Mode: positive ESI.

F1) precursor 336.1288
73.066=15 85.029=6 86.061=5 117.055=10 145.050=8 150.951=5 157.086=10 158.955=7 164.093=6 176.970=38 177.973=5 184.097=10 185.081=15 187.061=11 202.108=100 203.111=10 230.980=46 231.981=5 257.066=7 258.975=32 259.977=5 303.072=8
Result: Tentative composition C13H22NO9+. (p = 0.65). Observed at 2.0 min.
Peak formulas, by exact mass: m/z 73.066 C4H9O+; m/z 85.029 C4H5O2+; m/z 86.061 C4H8NO+; m/z 117.055 C5H9O3+; m/z 145.050 C6H9O4+; m/z 157.086 C8H13O3+; m/z 184.097 C9H14NO3+; m/z 185.081 C9H13O4+; m/z 187.061 C8H11O5+; m/z 202.108 C9H16NO4+; m/z 257.066 C11H13O7+ (C2H9NO2 lost)

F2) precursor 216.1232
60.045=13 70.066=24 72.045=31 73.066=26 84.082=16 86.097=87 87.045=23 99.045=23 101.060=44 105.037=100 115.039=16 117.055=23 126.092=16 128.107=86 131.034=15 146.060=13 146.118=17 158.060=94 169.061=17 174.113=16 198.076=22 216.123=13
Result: Tentative composition C10H18NO4+. (p = 0.65). Observed at 2.0 min.
Peak formulas, by exact mass: m/z 60.045 C2H6NO+; m/z 70.066 C4H8N+; m/z 72.045 C3H6NO+; m/z 73.066 C4H9O+; m/z 84.082 C5H10N+; m/z 86.097 C5H12N+; m/z 87.045 C4H7O2+; m/z 99.045 C5H7O2+; m/z 101.060 C5H9O2+; m/z 115.039 C5H7O3+; m/z 117.055 C5H9O3+ (C5H9NO lost); m/z 126.092 C7H12NO+ (C3H6O3 lost); m/z 128.107 C7H14NO+ (C3H4O3 lost); m/z 131.034 C5H7O4+ (C5H11N lost); m/z 146.060 C9H8NO+ (CH10O3 lost); m/z 146.118 C7H16NO2+ (C3H2O2 lost); m/z 174.113 C8H16NO3+ (C2H2O lost); m/z 216.123 C10H18NO4+ precursor

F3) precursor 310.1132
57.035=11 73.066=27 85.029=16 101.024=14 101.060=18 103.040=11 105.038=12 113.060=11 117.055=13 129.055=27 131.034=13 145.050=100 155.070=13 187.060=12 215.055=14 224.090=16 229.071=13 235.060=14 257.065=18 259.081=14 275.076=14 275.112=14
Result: By mass alone: 131.034 C5H7O4+, 129.055 C6H9O3+, 117.055 C5H9O3+, 113.060 C6H9O2+, 103.040 C4H7O3+, 101.060 C5H9O2+, 101.024 C4H5O3+, 85.029 C4H5O2+. Observed at 2.0 min.

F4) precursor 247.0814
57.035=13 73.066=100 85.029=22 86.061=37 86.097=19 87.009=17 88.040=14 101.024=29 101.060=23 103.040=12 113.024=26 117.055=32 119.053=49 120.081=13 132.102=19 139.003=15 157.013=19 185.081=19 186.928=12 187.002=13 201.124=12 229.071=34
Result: Neutral losses: H2O to 229.071, C6H10O4 to 101.024, C6H10O5 to 85.029. By mass alone: 120.081 C8H10N+, 117.055 C5H9O3+, 113.024 C5H5O3+, 103.040 C4H7O3+, 101.060 C5H9O2+, 101.024 C4H5O3+, 88.040 C3H6NO2+, 87.009 C3H3O3+, 86.061 C4H8NO+, 85.029 C4H5O2+. Observed at 2.0 min.

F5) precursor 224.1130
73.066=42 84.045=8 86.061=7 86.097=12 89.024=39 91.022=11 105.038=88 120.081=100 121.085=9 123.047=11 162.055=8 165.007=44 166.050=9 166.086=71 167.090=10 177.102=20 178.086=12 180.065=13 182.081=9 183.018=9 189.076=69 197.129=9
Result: Ion C8H18NO6+, likely [M+NH4]+ of C8H14O6; structure open. Observed at 2.0 min.

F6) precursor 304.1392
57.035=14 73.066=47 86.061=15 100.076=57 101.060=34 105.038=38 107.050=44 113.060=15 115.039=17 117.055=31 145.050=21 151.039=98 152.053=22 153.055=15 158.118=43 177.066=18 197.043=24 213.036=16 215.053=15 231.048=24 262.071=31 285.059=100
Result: Tentative composition C13H22NO7+. A better scan would help confirm this. (p = 0.70). Observed at 2.0 min.
Peak formulas, by exact mass: m/z 57.035 C3H5O+; m/z 73.066 C4H9O+; m/z 101.060 C5H9O2+; m/z 107.050 C7H7O+; m/z 113.060 C6H9O2+; m/z 115.039 C5H7O3+; m/z 117.055 C5H9O3+; m/z 145.050 C6H9O4+; m/z 151.039 C8H7O3+; m/z 153.055 C8H9O3+; m/z 158.118 C8H16NO2+

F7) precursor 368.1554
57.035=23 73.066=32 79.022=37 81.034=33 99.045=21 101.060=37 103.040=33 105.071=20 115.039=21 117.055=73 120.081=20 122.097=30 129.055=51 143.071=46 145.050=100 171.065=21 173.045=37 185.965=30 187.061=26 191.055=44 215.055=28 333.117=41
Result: Tentative composition C14H26NO10+. (p = 0.75). Observed at 2.0 min.
Peak formulas, by exact mass: m/z 57.035 C3H5O+; m/z 73.066 C4H9O+; m/z 81.034 C5H5O+; m/z 99.045 C5H7O2+; m/z 101.060 C5H9O2+; m/z 103.040 C4H7O3+; m/z 105.071 C8H9+; m/z 115.039 C5H7O3+; m/z 117.055 C5H9O3+; m/z 129.055 C6H9O3+; m/z 145.050 C6H9O4+; m/z 171.065 C8H11O4+; m/z 173.045 C7H9O5+; m/z 187.061 C8H11O5+; m/z 191.055 C7H11O6+

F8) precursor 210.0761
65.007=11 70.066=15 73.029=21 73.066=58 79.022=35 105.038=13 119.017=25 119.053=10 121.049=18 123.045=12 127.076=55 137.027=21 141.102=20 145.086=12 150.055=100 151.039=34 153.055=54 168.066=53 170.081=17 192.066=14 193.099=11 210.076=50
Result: Ion C10H12NO4+, likely [M+H]+ of C10H11NO4; structure open. (p = 0.83). Observed at 2.0 min.
Peak formulas, by exact mass: m/z 70.066 C4H8N+; m/z 73.029 C3H5O2+; m/z 73.066 C4H9O+; m/z 123.045 C7H7O2+ (C3H5NO2 lost); m/z 127.076 C7H11O2+ (C3HNO2 lost); m/z 150.055 C8H8NO2+ (C2H4O2 lost); m/z 151.039 C8H7O3+ (C2H5NO lost); m/z 153.055 C8H9O3+ (C2H3NO lost); m/z 168.066 C8H10NO3+ (C2H2O lost); m/z 192.066 C10H10NO3+ (H2O lost); m/z 210.076 C10H12NO4+ precursor

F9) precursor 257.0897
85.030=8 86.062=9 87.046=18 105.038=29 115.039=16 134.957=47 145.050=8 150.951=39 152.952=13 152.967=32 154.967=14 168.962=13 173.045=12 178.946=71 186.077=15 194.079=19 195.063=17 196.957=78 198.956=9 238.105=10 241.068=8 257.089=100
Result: By mass alone: 115.039 C5H7O3+. Observed at 2.0 min.

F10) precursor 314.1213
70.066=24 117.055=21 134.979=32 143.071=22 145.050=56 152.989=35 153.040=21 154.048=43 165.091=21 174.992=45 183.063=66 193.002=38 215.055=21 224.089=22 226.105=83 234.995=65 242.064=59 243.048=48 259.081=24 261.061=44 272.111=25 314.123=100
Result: Ion C12H21NNaO7+, likely [M+Na]+ of C12H21NO7; structure open. Another ion of the same compound would help confirm this. (p = 0.84). Observed at 2.0 min.
Peak formulas, by exact mass: m/z 70.066 C4H8N+; m/z 117.055 C5H9O3+; m/z 145.050 C6H9O4+; m/z 153.040 C4H9O6+; m/z 154.048 C5H9NNaO3+; m/z 165.091 C10H13O2+; m/z 183.063 C7H12NaO4+; m/z 215.055 C9H11O6+ (C3H10NNaO lost); m/z 224.089 C9H15NNaO4+ (C3H6O3 lost); m/z 226.105 C9H17NNaO4+ (C3H4O3 lost); m/z 242.064 C8H13NNaO6+ (C4H8O lost); m/z 243.048 C8H12NaO7+ (C4H9N lost); m/z 259.081 C11H15O7+ (CH6NNa lost); m/z 272.111 C10H19NNaO6+ (C2H2O lost); m/z 314.123 C12H21NNaO7+ precursor

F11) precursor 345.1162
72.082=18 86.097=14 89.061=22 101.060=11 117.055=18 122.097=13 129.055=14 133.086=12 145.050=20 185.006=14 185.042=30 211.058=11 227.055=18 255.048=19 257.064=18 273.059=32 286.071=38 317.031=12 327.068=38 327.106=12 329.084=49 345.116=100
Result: By mass alone: 133.086 C6H13O3+, 129.055 C6H9O3+, 122.097 C8H12N+, 117.055 C5H9O3+, 101.060 C5H9O2+, 89.061 C4H9O2+, 86.097 C5H12N+. Often a marker: 133.086 (polyethylene glycol unit), 89.061 (polyethylene glycol unit), 86.097 (leucine or isoleucine immonium); isomers are possible. Observed at 2.0 min.

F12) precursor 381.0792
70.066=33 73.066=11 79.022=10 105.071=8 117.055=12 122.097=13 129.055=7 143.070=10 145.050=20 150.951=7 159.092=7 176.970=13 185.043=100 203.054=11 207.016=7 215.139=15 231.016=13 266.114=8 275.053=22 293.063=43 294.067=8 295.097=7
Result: By mass alone: 159.092 C10H11N2+, 129.055 C6H9O3+, 122.097 C8H12N+, 117.055 C5H9O3+, 105.071 C8H9+. Observed at 2.0 min.

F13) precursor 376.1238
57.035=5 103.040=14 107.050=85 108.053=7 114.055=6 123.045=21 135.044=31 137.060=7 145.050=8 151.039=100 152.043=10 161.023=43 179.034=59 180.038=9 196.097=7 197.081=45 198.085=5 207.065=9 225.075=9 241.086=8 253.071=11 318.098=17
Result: By mass alone: 123.045 C7H7O2+, 114.055 C5H8NO2+, 107.050 C7H7O+, 103.040 C4H7O3+. Observed at 2.0 min.

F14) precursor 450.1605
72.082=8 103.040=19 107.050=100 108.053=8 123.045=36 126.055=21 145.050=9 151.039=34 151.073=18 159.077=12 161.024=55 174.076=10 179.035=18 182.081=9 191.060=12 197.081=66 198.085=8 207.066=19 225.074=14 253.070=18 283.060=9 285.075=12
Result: Tentative composition C18H28NO12+. (p = 0.84). Observed at 2.1 min.
Peak formulas, by exact mass: m/z 103.040 C4H7O3+; m/z 107.050 C7H7O+; m/z 123.045 C7H7O2+; m/z 145.050 C6H9O4+; m/z 151.039 C8H7O3+; m/z 161.024 C9H5O3+; m/z 174.076 C7H12NO4+; m/z 179.035 C9H7O4+; m/z 182.081 C9H12NO3+; m/z 197.081 C10H13O4+; m/z 207.066 C11H11O4+

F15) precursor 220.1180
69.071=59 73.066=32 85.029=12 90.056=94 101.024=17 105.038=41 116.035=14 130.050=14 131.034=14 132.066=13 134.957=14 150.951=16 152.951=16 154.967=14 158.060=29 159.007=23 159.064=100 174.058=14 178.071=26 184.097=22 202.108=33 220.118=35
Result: Ion formula C9H18NO5+; adduct and structure open. (p = 0.96). Observed at 2.1 min.
Peak formulas, by exact mass: m/z 69.071 C5H9+; m/z 73.066 C4H9O+; m/z 85.029 C4H5O2+; m/z 90.056 C3H8NO2+; m/z 101.024 C4H5O3+; m/z 116.035 C4H6NO3+; m/z 130.050 C5H8NO3+ (C4H10O2 lost); m/z 131.034 C5H7O4+ (C4H11NO lost); m/z 132.066 C5H10NO3+ (C4H8O2 lost); m/z 178.071 C6H12NO5+ (C3H6 lost); m/z 184.097 C9H14NO3+ (2 H2O lost); m/z 202.108 C9H16NO4+ (H2O lost); m/z 220.118 C9H18NO5+ precursor

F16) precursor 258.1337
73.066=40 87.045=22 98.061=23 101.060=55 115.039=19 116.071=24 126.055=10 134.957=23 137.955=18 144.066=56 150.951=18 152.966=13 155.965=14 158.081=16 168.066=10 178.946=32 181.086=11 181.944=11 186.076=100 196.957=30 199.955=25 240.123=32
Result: Tentative composition C12H20NO5+. This spectrum alone may not be enough to confirm it. (p = 0.56). Observed at 2.1 min.
Peak formulas, by exact mass: m/z 73.066 C4H9O+; m/z 87.045 C4H7O2+; m/z 101.060 C5H9O2+; m/z 115.039 C5H7O3+; m/z 158.081 C7H12NO3+; m/z 168.066 C8H10NO3+ (C4H10O2 lost); m/z 181.086 C10H13O3+ (C2H7NO2 lost); m/z 186.076 C8H12NO4+ (C4H8O lost); m/z 240.123 C12H18NO4+ (H2O lost)

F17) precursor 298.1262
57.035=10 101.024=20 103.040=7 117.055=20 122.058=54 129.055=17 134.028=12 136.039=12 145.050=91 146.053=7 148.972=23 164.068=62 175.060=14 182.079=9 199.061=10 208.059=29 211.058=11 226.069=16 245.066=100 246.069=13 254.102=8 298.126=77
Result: By mass alone: 129.055 C6H9O3+, 117.055 C5H9O3+, 103.040 C4H7O3+, 101.024 C4H5O3+. Ranked ion formulas (unconfirmed): C12H21NNaO6+, score 0.09. Observed at 2.1 min.

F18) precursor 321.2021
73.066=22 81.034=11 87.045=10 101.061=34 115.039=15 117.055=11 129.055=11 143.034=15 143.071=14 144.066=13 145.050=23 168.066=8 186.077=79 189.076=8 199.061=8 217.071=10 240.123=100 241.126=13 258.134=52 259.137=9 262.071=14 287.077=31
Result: By mass alone: 144.066 C6H10NO3+, 129.055 C6H9O3+, 117.055 C5H9O3+, 115.039 C5H7O3+, 101.061 C5H9O2+, 87.045 C4H7O2+, 81.034 C5H5O+. Ranked ion formulas (unconfirmed): C14H29N2O6+, score 0.15. Observed at 2.1 min.

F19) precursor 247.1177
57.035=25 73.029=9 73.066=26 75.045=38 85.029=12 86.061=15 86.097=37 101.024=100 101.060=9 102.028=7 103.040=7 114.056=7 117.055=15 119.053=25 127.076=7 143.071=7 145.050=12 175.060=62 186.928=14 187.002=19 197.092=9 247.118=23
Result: By mass alone: 127.076 C7H11O2+, 117.055 C5H9O3+, 114.056 C5H8NO2+, 103.040 C4H7O3+, 101.060 C5H9O2+, 101.024 C4H5O3+, 86.097 C5H12N+, 86.061 C4H8NO+, 85.029 C4H5O2+. Often a marker: 86.097 (leucine or isoleucine immonium); isomers are possible. Observed at 2.1 min.

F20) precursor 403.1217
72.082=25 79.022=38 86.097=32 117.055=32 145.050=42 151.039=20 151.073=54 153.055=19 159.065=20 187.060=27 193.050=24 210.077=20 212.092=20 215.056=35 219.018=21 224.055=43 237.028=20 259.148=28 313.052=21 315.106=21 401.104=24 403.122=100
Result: By mass alone: 117.055 C5H9O3+, 86.097 C5H12N+. Often a marker: 86.097 (leucine or isoleucine immonium); isomers are possible. Observed at 2.1 min.

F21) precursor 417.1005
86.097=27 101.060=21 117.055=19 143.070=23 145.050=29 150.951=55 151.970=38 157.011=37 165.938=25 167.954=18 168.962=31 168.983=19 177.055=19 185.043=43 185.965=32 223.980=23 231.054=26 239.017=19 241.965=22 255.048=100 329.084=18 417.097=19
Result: By mass alone: 117.055 C5H9O3+, 101.060 C5H9O2+, 86.097 C5H12N+. Often a marker: 86.097 (leucine or isoleucine immonium); isomers are possible. Observed at 2.1 min.

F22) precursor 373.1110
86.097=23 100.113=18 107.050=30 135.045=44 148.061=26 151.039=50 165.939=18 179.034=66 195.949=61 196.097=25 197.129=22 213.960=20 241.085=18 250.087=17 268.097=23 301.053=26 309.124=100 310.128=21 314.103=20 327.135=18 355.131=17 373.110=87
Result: By mass alone: 107.050 C7H7O+, 100.113 C6H14N+, 86.097 C5H12N+. Often a marker: 86.097 (leucine or isoleucine immonium); isomers are possible. Observed at 2.1 min.

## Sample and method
Organism: Fusarium fujikuroi
MS platform: Q Exactive
Run details: material: culture extract; medium: high-nitrogen ICI medium (60 mM NH4NO3); treatment: conditioned medium of R. solanacearum GMI1000 (ralsolamycin producer)
Project: Fusarium
